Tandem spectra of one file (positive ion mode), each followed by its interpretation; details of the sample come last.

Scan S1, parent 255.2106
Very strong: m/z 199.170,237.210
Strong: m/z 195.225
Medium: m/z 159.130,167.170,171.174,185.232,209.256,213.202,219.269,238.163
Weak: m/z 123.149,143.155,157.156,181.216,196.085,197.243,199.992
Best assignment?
Ion formula C19H27+; adduct and structure open. This scan alone may not settle the call. Some main peaks are unassigned, so the spectrum may be mixed. RT 1048 s.

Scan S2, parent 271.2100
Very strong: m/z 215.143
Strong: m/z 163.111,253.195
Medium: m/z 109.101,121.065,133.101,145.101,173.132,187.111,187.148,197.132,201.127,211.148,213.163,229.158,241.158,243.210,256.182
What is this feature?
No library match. No formula scored well. Fragments with one fitting formula: 109.101 C8H13+. RT 1055 s.

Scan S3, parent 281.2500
Very strong: m/z 95.085 [C7H11+ loss of C11H22O2],109.101 [C8H13+ loss of C10H20O2],115.039,245.226 [C18H29+ loss of 2 H2O],263.235 [C18H31O+ loss of H2O]
Strong: m/z 97.101 [C7H13+ loss of C11H20O2],123.117 [C9H15+ loss of C9H18O2],137.132 [C10H17+ loss of C8H16O2],155.143 [C10H19O+ loss of C8H14O],179.106,193.122,225.148,235.241 [C17H31+ loss of CH2O2],246.229,264.240
Medium: m/z 149.132 [C11H17+ loss of C7H16O2],151.111 [C10H15O+ loss of C8H18O],211.132
What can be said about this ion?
Tentative composition C18H33O2+. RT 1056 s.

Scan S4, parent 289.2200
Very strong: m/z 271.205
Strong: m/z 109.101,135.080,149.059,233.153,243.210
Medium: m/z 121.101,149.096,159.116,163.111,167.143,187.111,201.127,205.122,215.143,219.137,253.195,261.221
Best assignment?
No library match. No formula scored well. RT 1077 s.

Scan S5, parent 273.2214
Very strong: m/z 217.196 [C16H25+ loss of C3H4O],255.255
Medium: m/z 135.064,147.097,149.076,173.163,199.239,231.242,245.259
Weak: m/z 123.121,177.220,189.144,191.194,201.099,215.192,229.268,256.113
Best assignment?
Ion formula C19H29O+; adduct and structure open. This scan alone may not settle the call. RT 1093 s.

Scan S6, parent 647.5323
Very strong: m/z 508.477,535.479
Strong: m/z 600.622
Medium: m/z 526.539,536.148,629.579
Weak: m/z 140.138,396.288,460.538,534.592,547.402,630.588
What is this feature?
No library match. Formula candidates: C39H71N2O5+ (score 0.08, explains 47%). RT 1095 s.

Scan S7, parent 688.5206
Very strong: m/z 133.086 [C6H13O3+]
Strong: m/z 177.111 [C8H17O4+]
Medium: m/z 117.091 [C6H13O2+],131.070 [C6H11O3+]
Weak: m/z 97.101 [C7H13+],111.117,221.138,257.247 [C16H33O2+]
Annotation?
Tentatively CCCCCCCCCCCCOCCOCCOCCOCCOCCOCCOCCOCCOCCOCCOCCO or a related isomer (C34H70O12, [M+NH4]+). Class: Organooxygen compounds. RT 1125 s.
Possible structures for C34H70O12 [M+NH4]+ (probability): 0.40 CCCCCCCCCCCCOCCOCCOCCOCCOCCOCCOCCOCCOCCOCCOCCO | 0.60 something else

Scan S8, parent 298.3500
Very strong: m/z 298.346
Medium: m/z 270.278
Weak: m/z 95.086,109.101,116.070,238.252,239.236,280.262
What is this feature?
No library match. No formula scored well. Fragments with one fitting formula: 95.086 C7H11+. RT 1129 s.

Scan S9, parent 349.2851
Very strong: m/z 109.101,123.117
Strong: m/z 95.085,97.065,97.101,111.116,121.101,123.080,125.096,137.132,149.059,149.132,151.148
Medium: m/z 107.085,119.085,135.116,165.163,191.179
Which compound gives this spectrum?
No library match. Formula candidates: C21H37N2O2+ (score 0.30, explains 100%). Fragments with one fitting formula: 165.163 C12H21+, 151.148 C11H19+, 149.132 C11H17+, 137.132 C10H17+, 135.116 C10H15+, 123.117 C9H15+, 121.101 C9H13+, 119.085 C9H11+, 111.116 C8H15+, 109.101 C8H13+, 107.085 C8H11+, 97.101 C7H13+, 95.085 C7H11+. RT 1160 s.

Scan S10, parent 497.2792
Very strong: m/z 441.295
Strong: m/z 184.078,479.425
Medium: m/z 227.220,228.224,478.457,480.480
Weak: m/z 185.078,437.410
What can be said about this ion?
Tentative composition C28H43NaO4P+. Another ion of the same compound would help confirm this. RT 1172 s.

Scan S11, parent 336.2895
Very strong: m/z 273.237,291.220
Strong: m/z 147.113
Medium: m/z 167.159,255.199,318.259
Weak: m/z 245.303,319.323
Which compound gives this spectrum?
Tentative composition C21H38NO2+. Some main peaks are unassigned, so the spectrum may be mixed. RT 1175 s.

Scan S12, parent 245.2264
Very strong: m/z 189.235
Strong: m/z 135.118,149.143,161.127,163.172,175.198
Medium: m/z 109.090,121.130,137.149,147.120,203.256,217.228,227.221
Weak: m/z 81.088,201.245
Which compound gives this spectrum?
Ion formula C18H29+; adduct and structure open. This scan alone may not settle the call. Some main peaks are unassigned, so the spectrum may be mixed. RT 1176 s.

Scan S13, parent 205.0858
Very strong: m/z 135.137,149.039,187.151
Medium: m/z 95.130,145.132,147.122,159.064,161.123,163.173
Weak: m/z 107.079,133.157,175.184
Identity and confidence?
Ion formula C12H13O3+; adduct and structure open. This scan alone may not settle the call. Some main peaks are unassigned, so the spectrum may be mixed. RT 1187 s.

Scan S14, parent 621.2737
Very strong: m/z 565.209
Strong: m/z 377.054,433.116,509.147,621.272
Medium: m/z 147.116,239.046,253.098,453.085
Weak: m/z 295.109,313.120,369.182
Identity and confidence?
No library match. No formula scored well. Losses from the precursor: C4H8 to 565.209. Fragments with one fitting formula: 147.116 C11H15+. RT 1208 s.

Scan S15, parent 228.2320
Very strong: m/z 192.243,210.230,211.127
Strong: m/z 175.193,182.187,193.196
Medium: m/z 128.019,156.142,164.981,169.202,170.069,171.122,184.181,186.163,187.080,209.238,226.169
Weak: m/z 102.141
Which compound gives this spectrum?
Tentative composition C14H30NO+. This scan alone may not settle the call. RT 1215 s.

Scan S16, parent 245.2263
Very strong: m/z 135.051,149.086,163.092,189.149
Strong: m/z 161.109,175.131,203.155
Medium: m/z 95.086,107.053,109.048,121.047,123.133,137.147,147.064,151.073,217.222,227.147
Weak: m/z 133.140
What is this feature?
Ion formula C18H29+; adduct and structure open. This scan alone may not settle the call. Some main peaks are unassigned, so the spectrum may be mixed. RT 1237 s.

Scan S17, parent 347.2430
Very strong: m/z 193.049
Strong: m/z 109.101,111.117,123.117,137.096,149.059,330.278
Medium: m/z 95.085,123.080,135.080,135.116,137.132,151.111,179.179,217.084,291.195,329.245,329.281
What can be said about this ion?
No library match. No formula scored well. Fragments with one fitting formula: 137.132 C10H17+, 135.116 C10H15+, 123.117 C9H15+, 111.117 C8H15+, 109.101 C8H13+, 95.085 C7H11+. RT 1261 s.

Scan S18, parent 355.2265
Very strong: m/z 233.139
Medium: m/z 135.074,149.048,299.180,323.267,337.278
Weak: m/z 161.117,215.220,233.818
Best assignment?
Ion formula C23H31O3+; adduct and structure open. This scan alone may not settle the call. Some main peaks are unassigned, so the spectrum may be mixed. RT 1285 s.

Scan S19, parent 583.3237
Very strong: m/z 155.010,498.254,527.194
Strong: m/z 247.166 [C14H24NaO2+],249.181 [C14H26NaO2+],255.230 [C16H31O2+],277.174,297.125,313.118,323.016,341.304 [C21H41O3+],437.204,521.318
Medium: m/z 123.116 [C9H15+],167.981,184.074,273.143,284.684
What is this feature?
Tentative composition C32H48NaO8+. RT 1290 s.

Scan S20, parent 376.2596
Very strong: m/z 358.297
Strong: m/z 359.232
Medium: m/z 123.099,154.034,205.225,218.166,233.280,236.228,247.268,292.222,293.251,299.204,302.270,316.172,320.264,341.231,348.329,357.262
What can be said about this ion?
Tentative composition C21H34N3O3+. This scan alone may not settle the call. RT 1295 s.

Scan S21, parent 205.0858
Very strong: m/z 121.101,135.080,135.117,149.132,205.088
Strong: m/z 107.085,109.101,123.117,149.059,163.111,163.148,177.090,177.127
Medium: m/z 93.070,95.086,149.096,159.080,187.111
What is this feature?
Ion formula C12H13O3+; adduct and structure open. RT 1308 s.

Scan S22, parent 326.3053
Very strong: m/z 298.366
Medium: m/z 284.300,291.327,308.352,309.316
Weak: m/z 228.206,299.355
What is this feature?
Ion formula C20H40NO2+; adduct and structure open. This scan alone may not settle the call. Some main peaks are unassigned, so the spectrum may be mixed. RT 1315 s.

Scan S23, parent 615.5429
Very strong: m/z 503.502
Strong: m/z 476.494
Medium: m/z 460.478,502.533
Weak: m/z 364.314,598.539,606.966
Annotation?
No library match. Formula candidates: C39H71N2O3+ (score 0.20, explains 75%). RT 1316 s.

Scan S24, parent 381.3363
Very strong: m/z 363.325 [C24H43O2+ loss of H2O]
Strong: m/z 109.101 [C8H13+],123.117 [C9H15+],151.148 [C11H19+]
Medium: m/z 95.085 [C7H11+],97.101 [C7H13+],111.080 [C7H11O+],111.117 [C8H15+],121.101 [C9H13+],137.096 [C9H13O+],137.132 [C10H17+],139.112 [C9H15O+],140.143,149.132 [C11H17+],163.148 [C12H19+],165.163 [C12H21+],191.179 [C14H23+ loss of C10H22O3],345.314 [C24H41O+ loss of 2 H2O]
Best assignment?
Ion C24H45O3+, likely [M+H]+ of C24H44O3; structure open. RT 1320 s.

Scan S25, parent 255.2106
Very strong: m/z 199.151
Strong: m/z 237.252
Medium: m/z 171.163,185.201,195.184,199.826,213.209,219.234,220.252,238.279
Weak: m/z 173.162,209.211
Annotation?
Ion formula C19H27+; adduct and structure open. This scan alone may not settle the call. Some main peaks are unassigned, so the spectrum may be mixed. RT 1335 s.

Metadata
Sample origin: Homo sapiens
Instrument: LTQ Orbitrap Velos
Study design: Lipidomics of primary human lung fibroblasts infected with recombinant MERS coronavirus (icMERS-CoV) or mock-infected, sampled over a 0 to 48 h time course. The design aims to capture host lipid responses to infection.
This injection: treatment: icMERS-CoV infection; material: primary lung fibroblasts; method: lipidomics LC-MS/MS, HSST3 column, positive mode; time: 24 h
Dataset: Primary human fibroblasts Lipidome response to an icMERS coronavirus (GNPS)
